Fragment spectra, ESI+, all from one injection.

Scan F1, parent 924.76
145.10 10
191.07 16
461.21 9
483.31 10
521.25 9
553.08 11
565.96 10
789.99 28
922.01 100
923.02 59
Best ion formula, uncertain: C58H102NO7+. Retention 3.5 min.

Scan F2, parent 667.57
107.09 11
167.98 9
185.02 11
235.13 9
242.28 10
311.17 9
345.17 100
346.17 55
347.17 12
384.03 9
Best ion formula, uncertain: C44H75O4+. Retention 4.1 min.

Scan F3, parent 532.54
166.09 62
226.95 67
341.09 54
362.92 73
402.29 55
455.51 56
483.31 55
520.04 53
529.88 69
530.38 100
Best ion formula, uncertain: C34H71NNaO+. This ion alone may not settle the call. Retention 9.9 min.

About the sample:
Species: Cyanobacteria
Instrument: maXis
Preparation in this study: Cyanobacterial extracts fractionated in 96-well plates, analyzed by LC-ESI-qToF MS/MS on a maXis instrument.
Method: LC-ESI-qToF MS/MS, maXis
Study: Cyanobacteria
